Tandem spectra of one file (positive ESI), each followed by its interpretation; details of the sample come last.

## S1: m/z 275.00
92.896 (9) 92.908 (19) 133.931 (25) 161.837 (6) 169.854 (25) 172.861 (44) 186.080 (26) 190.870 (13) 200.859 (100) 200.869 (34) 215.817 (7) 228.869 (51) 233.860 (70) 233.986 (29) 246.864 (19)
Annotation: Reads as inorganic or metal-containing ion. This scan alone may not settle the call. Estimated probability 0.78. RT = 1168 s

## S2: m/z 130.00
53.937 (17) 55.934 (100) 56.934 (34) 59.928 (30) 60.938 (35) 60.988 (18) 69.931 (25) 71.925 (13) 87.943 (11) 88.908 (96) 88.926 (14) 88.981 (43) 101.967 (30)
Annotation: Reads as inorganic or metal-containing ion. Estimated probability 0.80. RT = 1170 s

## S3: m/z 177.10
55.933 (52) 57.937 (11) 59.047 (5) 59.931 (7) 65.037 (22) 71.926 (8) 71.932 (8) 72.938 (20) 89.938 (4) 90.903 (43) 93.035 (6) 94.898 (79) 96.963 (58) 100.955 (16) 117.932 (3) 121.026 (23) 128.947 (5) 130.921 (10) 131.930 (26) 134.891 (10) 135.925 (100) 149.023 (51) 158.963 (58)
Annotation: Reads as inorganic or metal-containing ion. This scan alone may not settle the call. Estimated probability 0.78. RT = 1169 s

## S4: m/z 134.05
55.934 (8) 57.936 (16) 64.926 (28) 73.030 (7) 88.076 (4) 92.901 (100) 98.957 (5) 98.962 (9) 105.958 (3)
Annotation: Reads as inorganic or metal-containing ion. Estimated probability 0.80. RT = 1169 s

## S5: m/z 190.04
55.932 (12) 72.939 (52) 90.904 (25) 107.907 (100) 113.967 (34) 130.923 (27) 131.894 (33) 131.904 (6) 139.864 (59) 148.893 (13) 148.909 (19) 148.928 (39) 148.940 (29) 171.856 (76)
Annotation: Reads as inorganic or metal-containing ion. This scan alone may not settle the call. Estimated probability 0.78. RT = 1169 s

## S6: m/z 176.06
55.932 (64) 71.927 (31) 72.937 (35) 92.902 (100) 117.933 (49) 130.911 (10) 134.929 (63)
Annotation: Reads as inorganic or metal-containing ion. Estimated probability 0.80. RT = 1168 s

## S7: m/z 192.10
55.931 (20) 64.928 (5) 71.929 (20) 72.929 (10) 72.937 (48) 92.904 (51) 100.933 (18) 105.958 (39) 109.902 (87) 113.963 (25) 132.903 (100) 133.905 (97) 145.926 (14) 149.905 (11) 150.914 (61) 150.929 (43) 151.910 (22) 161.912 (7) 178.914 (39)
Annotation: Reads as inorganic or metal-containing ion. Estimated probability 0.80. RT = 1169 s

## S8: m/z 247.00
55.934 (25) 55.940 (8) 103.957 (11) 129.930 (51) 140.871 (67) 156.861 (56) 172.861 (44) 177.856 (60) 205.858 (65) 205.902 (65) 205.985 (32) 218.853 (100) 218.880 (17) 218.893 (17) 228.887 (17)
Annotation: Reads as inorganic or metal-containing ion. This scan alone may not settle the call. Estimated probability 0.78. RT = 1168 s

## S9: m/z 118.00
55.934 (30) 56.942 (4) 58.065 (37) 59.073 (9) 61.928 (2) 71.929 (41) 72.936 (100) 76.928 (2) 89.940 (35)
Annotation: Reads as inorganic or metal-containing ion. Estimated probability 0.80. RT = 1170 s

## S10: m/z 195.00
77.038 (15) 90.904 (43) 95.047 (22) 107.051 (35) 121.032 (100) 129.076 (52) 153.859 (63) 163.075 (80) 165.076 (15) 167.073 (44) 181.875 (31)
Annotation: Reads as inorganic or metal-containing ion. This scan alone may not settle the call. Estimated probability 0.78. RT = 1170 s

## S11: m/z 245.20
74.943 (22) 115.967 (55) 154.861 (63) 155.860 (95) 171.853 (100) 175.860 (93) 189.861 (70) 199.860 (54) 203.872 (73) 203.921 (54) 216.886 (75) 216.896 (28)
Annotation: Reads as inorganic or metal-containing ion. This scan alone may not settle the call. Estimated probability 0.78. RT = 1168 s

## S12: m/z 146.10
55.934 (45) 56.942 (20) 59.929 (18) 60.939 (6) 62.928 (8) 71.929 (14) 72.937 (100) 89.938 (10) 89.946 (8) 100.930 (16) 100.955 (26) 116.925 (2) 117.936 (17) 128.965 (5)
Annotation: Reads as inorganic or metal-containing ion. Estimated probability 0.80. RT = 1169 s

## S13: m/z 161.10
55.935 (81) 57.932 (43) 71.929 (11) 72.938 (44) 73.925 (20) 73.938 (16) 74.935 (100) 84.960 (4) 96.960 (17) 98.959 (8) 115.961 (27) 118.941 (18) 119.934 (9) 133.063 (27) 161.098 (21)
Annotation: Reads as inorganic or metal-containing ion. Estimated probability 0.80. RT = 1169 s

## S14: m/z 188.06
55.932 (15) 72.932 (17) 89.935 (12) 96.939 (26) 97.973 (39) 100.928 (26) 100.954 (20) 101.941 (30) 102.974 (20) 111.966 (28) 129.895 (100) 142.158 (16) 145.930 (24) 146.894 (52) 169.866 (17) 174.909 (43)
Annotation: Reads as inorganic or metal-containing ion. This scan alone may not settle the call. Estimated probability 0.78. RT = 1168 s

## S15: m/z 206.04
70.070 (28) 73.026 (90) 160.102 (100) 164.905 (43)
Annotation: Reads as inorganic or metal-containing ion. This scan alone may not settle the call. Estimated probability 0.78. RT = 1169 s

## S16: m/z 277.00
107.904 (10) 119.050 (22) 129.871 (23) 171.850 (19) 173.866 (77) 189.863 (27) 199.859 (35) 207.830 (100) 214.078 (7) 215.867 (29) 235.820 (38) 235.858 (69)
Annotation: Reads as inorganic or metal-containing ion. This scan alone may not settle the call. Estimated probability 0.78. RT = 1170 s

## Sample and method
Organism or sample type: Mus musculus
Mass spectrometer: ABI Sciex 5600 TripleTOF
Treatment: none (chow diet)
Material: serum
Genotype: wild type
Sample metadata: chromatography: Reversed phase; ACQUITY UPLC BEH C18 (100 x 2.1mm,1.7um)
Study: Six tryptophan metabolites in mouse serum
